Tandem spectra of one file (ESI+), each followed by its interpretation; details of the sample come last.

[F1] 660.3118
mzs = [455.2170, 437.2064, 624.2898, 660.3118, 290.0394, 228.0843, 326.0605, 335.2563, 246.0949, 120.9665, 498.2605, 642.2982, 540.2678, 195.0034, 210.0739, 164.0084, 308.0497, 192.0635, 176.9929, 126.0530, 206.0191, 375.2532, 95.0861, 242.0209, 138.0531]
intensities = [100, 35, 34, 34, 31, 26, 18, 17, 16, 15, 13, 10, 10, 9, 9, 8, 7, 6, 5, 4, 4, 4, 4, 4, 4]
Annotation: Likely formula C29H52NO12P ([M+Na]+, ion C29H52NNaO12P+). Likely class: Glycerophospholipids. This ion alone may not settle the call. RT = 5.0 min.
Peaks: 95.0861: C7H11+; 126.0530: C4H9NNaO2+; 164.0084: C2H8NNaO4P+; 176.9929: C3H7NaO5P+; 192.0635: C8H11NNaO3+; 195.0034: C3H9NaO6P+; 206.0191: C4H10NNaO5P+; 210.0739: C8H13NNaO4+; 228.0843: C8H15NNaO5+; 246.0949: C8H17NNaO6+; 335.2563: C19H36NaO3+; 455.2170: C22H33NO9+•; 498.2605: C23H42NNaO7P+; 660.3118: precursor

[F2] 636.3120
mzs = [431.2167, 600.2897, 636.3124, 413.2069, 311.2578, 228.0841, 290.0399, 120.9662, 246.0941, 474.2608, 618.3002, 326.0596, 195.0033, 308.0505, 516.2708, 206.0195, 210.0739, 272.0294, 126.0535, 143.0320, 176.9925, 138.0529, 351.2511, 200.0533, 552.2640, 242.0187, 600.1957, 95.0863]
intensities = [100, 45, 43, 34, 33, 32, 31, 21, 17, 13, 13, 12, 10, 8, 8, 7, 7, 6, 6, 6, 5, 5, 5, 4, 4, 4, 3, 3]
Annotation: Likely formula C27H52NO12P ([M+Na]+, ion C27H52NNaO12P+). Likely class: Glycerophospholipids. This ion alone may not settle the call. RT = 5.1 min.
Peaks: 126.0535: C4H9NNaO2+; 138.0529: C5H9NNaO2+; 143.0320: C4H8NaO4+; 176.9925: C3H7NaO5P+; 195.0033: C3H9NaO6P+; 200.0533: C6H11NNaO5+; 206.0195: C4H10NNaO5P+; 210.0739: C8H13NNaO4+; 311.2578: C17H36NaO3+; 351.2511: C19H36NaO4+; 413.2069: C19H35NaO6P+; 431.2167: C20H33NO9+•; 474.2608: C21H42NNaO7P+; 516.2708: C23H44NNaO8P+; 636.3124: precursor

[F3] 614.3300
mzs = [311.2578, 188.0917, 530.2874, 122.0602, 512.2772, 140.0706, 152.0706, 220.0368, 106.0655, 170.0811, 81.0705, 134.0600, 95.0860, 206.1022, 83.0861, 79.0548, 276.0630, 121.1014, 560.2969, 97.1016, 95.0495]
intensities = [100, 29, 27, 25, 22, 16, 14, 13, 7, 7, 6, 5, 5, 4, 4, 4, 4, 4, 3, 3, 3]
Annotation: Likely formula C27H52NO12P ([M+H]+, ion C27H53NO12P+). RT = 5.1 min.
Ranked candidates for C27H52NO12P [M+H]+: CCCCCCC=CCCCCCCCC(=O)OCC(O)COP(=O)(O)OCCNCC1(O)OCC(O)C(O)C1O (in silico): 13%; CCCCCCC=CCCCCCCCC(=O)OC(CO)COP(=O)(O)OCCNCC1(O)OCC(O)C(O)C1O (in silico): 6%; not listed: 81%
Peaks: 81.0705: C6H9+; 83.0861: C6H11+; 95.0860: C7H11+; 106.0655: C7H8N+; 122.0602: C7H8NO+; 134.0600: C8H8NO+; 140.0706: C7H10NO2+; 152.0706: C8H10NO2+; 170.0811: C8H12NO3+; 188.0917: C8H14NO4+; 206.1022: C8H16NO5+; 220.0368: C11H8O5+•

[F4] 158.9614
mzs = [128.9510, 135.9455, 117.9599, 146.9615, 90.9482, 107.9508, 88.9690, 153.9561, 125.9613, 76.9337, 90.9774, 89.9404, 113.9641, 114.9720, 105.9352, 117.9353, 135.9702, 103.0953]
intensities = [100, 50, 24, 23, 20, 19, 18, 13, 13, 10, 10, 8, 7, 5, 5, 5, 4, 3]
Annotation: Likely inorganic or metal-containing ion. RT = 5.2 min

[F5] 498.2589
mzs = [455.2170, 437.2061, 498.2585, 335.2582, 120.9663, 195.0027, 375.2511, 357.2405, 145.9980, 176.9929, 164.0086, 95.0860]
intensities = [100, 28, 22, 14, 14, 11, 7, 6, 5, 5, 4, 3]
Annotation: Ion formula C23H42NNaO7P+; adduct and structure open. RT = 5.2 min

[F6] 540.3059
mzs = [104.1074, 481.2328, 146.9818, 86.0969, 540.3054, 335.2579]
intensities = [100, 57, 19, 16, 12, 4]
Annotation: Likely formula C26H48NO7P ([M+Na]+, ion C26H48NNaO7P+). RT = 5.2 min.
Peaks: 86.0969: C5H12N+; 104.1074: C5H14NO+; 146.9818: C2H5NaO4P+; 335.2579: C19H36NaO3+; 481.2328: C23H39NaO7P+ loss of C3H9N; 540.3054: precursor

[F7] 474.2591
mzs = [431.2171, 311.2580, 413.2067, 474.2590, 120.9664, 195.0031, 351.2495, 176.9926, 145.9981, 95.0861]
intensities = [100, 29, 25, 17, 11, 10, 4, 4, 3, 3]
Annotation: Tentatively the lipid LPE 16:1 (C21H42NO7P, [M+Na]+). RT = 5.3 min.
Peaks: 176.9926: C3H7NaO5P+; 195.0031: C3H9NaO6P+; 413.2067: C19H35NaO6P+ loss of C2H7NO; 431.2171: C19H37NaO7P+ loss of C2H5N; 474.2590: precursor

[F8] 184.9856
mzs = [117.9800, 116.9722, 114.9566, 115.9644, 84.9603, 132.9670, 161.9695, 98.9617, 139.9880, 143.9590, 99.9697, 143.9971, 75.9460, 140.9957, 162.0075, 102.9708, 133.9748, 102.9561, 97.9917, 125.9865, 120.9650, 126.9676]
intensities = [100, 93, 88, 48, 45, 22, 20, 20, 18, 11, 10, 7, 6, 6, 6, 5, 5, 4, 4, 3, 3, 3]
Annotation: Likely inorganic or metal-containing ion. RT = 5.4 min

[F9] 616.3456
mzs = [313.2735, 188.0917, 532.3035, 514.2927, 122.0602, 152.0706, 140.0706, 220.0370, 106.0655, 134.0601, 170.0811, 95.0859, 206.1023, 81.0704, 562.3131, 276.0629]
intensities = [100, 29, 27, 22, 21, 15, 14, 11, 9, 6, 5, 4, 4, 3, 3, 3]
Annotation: Likely formula C27H54NO12P ([M+H]+, ion C27H55NO12P+). RT = 5.5 min.
Ranked candidates for C27H54NO12P [M+H]+: CCCCCCCCCCCCCCCC(=O)OCC(O)COP(=O)(O)OCCNCC1(O)OCC(O)C(O)C1O: 41%; CCCCCCCCCCCCCCCC(=O)OC(CO)COP(=O)(O)OCCNCC1(O)OCC(O)C(O)C1O: 13%; not listed: 46%
Peaks: 95.0859: C7H11+; 106.0655: C7H8N+; 122.0602: C7H8NO+; 134.0601: C8H8NO+; 140.0706: C7H10NO2+; 152.0706: C8H10NO2+; 170.0811: C8H12NO3+; 188.0917: C8H14NO4+; 220.0370: C7H11NO5P+

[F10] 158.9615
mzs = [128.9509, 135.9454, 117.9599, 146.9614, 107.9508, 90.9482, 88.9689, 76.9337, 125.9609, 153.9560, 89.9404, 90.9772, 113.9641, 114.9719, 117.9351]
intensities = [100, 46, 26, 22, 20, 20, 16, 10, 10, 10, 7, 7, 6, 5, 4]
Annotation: Likely inorganic or metal-containing ion. RT = 5.6 min

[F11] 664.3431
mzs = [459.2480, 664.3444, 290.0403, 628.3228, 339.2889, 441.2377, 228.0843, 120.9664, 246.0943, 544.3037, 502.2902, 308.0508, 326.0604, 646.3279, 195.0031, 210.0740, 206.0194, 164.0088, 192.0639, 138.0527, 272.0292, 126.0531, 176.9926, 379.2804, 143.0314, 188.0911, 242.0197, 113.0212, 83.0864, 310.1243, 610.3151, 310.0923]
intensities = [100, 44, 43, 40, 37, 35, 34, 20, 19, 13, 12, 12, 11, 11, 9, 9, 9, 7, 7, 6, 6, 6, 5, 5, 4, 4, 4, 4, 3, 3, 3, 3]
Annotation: Ion formula probably C29H56NNaO12P+. RT = 5.7 min.
Peaks: 126.0531: C4H9NNaO2+; 138.0527: C5H9NNaO2+; 143.0314: C4H8NaO4+; 164.0088: C2H8NNaO4P+; 176.9926: C3H7NaO5P+; 192.0639: C8H11NNaO3+; 195.0031: C3H9NaO6P+; 206.0194: C4H10NNaO5P+; 210.0740: C8H13NNaO4+; 228.0843: C8H15NNaO5+; 290.0403: C8H14NNaO7P+; 339.2889: C19H40NaO3+; 459.2480: C22H37NO9+•; 664.3444: precursor

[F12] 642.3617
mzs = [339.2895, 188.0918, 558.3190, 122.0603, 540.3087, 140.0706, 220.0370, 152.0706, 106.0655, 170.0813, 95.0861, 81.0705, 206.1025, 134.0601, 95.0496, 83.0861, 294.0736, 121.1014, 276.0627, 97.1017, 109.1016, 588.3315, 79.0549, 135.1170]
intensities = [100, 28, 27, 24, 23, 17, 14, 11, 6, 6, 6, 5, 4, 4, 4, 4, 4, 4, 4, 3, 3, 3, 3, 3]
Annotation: Fragments with one fitting formula: 140.0706 C7H10NO2+, 122.0603 C7H8NO+, 106.0655 C7H8N+, 95.0861 C7H11+, 81.0705 C6H9+. No confident formula. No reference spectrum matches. RT = 5.7 min

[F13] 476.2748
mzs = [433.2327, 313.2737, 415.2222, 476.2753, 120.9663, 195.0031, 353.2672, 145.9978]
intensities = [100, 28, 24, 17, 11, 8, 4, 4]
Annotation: Tentatively the lipid LPE 16:0 (C21H44NO7P, [M+Na]+). RT = 5.7 min

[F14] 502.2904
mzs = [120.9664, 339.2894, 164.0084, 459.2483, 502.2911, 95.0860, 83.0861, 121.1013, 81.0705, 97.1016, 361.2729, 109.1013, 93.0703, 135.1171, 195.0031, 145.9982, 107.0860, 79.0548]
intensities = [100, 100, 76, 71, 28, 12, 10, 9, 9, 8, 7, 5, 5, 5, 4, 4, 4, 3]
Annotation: Ion formula C23H46NNaO7P+; adduct and structure open. RT = 5.8 min.
Peaks: 81.0705: C6H9+; 83.0861: C6H11+; 93.0703: C7H9+; 95.0860: C7H11+; 97.1016: C7H13+; 109.1013: C8H13+; 121.1013: C9H13+; 135.1171: C10H15+; 164.0084: C2H8NNaO4P+; 195.0031: C3H9NaO6P+; 339.2894: C19H40NaO3+; 361.2729: C21H38NaO3+; 502.2911: precursor

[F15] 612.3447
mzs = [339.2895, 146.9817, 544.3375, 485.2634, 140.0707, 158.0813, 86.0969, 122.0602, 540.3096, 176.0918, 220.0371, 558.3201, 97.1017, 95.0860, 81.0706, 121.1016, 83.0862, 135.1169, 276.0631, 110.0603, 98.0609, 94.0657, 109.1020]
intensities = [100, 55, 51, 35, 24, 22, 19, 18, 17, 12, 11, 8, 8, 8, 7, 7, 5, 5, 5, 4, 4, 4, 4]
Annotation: Fragments with one fitting formula: 158.0813 C7H12NO3+, 140.0707 C7H10NO2+, 135.1169 C10H15+, 122.0602 C7H8NO+, 121.1016 C9H13+, 97.1017 C7H13+, 95.0860 C7H11+, 86.0969 C5H12N+, 83.0862 C6H11+, 81.0706 C6H9+. Possible markers: 86.0969 (leucine or isoleucine immonium). No confident formula. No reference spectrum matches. RT = 5.8 min

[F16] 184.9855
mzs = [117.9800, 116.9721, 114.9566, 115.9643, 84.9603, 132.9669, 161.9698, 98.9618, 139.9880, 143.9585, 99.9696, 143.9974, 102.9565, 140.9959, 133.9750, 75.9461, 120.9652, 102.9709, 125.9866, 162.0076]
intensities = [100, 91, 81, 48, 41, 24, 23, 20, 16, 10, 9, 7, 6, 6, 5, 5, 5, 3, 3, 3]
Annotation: Likely inorganic or metal-containing ion. RT = 5.8 min

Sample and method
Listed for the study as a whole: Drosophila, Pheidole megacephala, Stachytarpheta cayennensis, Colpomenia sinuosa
Mass spectrometer: Q Exactive
Preparation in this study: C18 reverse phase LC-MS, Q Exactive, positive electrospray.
Extract: methanol-water (4:1)
Material: insect
Latitude and longitude as deposited: 21.62 N, 158.02 W
Method: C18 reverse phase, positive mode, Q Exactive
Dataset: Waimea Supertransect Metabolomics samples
